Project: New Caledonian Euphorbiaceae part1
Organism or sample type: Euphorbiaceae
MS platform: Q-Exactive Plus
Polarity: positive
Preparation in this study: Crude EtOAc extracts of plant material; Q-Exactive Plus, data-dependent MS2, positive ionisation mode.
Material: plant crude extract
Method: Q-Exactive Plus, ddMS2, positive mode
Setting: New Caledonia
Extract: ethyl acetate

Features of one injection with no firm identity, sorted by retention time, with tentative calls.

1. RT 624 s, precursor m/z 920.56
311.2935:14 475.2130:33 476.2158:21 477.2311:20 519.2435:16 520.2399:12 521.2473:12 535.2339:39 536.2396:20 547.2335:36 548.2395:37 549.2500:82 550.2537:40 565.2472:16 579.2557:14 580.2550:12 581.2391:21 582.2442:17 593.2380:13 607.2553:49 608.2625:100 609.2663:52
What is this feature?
C55H75N4O8+; most likely C55H74N4O8 as [M+H]+. No structure assigned. What was isolated is the M+1 isotope of that ion. Confidence 0.70.

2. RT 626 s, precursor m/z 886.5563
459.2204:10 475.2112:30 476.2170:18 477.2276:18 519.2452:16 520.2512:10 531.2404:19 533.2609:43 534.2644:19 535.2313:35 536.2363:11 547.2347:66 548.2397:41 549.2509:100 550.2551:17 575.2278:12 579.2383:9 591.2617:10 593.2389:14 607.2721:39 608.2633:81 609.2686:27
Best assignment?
Best ion formula, uncertain: C55H73N4O6+. What was isolated is the M+1 isotope of that ion. Confidence 0.62.

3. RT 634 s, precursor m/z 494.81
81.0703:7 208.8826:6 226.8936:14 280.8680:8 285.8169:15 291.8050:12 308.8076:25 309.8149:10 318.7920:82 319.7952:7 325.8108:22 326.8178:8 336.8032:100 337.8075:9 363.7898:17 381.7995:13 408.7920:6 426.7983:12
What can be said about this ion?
Likely inorganic or metal-containing ion. Confidence 0.80.

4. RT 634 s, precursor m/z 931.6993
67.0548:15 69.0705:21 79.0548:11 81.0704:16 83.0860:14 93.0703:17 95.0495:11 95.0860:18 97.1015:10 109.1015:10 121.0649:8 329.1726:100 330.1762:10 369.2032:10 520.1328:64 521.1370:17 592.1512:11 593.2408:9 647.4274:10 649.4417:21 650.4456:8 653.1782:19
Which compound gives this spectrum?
Fragments with one fitting formula: 121.0649 C8H9O+, 109.1015 C8H13+, 97.1015 C7H13+, 95.0860 C7H11+, 95.0495 C6H7O+, 93.0703 C7H9+, 83.0860 C6H11+, 81.0704 C6H9+, 79.0548 C6H7+, 67.0548 C5H7+.

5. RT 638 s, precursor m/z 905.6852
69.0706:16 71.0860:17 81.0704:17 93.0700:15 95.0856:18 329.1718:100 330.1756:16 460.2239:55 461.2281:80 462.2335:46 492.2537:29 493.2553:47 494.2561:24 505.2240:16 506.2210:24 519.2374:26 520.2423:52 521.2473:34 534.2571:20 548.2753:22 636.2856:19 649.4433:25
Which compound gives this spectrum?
Fragments with one fitting formula: 95.0856 C7H11+, 93.0700 C7H9+, 81.0704 C6H9+, 71.0860 C5H11+.

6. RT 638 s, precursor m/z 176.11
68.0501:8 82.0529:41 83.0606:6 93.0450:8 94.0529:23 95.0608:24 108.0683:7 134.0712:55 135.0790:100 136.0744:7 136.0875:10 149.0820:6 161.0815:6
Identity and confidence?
Unknown.

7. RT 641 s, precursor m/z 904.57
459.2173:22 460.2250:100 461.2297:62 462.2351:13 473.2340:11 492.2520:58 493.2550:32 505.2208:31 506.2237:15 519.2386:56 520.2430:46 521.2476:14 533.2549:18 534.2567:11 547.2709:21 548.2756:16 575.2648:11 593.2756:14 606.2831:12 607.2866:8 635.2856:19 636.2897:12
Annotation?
C55H75N4O7+; most likely C55H74N4O7 as [M+H]+. No structure assigned. What was isolated is the M+1 isotope of that ion. Confidence 0.78.

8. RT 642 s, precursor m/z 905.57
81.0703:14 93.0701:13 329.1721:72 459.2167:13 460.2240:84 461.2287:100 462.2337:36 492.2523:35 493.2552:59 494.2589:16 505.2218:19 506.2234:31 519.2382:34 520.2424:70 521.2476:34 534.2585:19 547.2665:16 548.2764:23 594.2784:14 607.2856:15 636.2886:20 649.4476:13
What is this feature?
C55H75N4O7+; most likely C55H74N4O7 as [M+H]+. No structure assigned. What was isolated is the M+2 isotope of that ion. Confidence 0.79.

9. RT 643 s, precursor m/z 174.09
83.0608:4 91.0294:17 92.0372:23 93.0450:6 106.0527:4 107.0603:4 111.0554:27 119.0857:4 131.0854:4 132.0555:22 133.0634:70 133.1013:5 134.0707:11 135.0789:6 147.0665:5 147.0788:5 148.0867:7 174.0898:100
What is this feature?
Fragments with one fitting formula: 147.0665 C7H7N4+, 132.0555 C7H6N3+, 131.0854 C10H11+, 119.0857 C9H11+, 107.0603 C6H7N2+.

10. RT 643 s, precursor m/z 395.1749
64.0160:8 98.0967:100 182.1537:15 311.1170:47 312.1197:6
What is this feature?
Fragments with one fitting formula: 98.0967 C6H12N+.

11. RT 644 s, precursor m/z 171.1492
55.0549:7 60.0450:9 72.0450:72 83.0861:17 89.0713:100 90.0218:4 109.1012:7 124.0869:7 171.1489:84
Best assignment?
Fragments with one fitting formula: 109.1012 C8H13+, 89.0713 C3H9N2O+, 83.0861 C6H11+, 72.0450 C3H6NO+.

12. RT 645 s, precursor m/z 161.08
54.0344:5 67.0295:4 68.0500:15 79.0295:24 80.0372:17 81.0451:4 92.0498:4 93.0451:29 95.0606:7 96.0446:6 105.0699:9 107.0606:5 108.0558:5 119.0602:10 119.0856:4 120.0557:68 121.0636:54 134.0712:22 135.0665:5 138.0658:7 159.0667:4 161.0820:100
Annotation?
Fragments with one fitting formula: 108.0558 C5H6N3+, 107.0606 C6H7N2+, 96.0446 C5H6NO+, 95.0606 C5H7N2+, 93.0451 C5H5N2+, 92.0498 C6H6N+, 81.0451 C4H5N2+, 79.0295 C4H3N2+, 68.0500 C4H6N+, 67.0295 C3H3N2+, 54.0344 C3H4N+.

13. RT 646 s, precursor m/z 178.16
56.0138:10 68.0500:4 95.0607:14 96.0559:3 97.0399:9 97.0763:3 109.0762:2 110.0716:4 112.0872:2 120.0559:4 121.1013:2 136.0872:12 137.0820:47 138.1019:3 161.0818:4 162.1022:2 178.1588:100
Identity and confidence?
Fragments with one fitting formula: 68.0500 C4H6N+.

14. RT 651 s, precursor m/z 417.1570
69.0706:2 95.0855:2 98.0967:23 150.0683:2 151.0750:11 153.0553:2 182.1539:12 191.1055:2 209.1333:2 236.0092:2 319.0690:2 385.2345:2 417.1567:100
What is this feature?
Fragments with one fitting formula: 153.0553 C8H9O3+, 98.0967 C6H12N+, 95.0855 C7H11+.

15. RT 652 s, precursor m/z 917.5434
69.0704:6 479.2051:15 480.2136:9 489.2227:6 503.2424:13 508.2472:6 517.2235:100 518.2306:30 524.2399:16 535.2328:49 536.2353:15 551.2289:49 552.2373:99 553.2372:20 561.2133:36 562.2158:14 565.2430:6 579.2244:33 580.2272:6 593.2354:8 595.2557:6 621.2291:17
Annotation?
Fragments with one fitting formula: 69.0704 C5H9+.
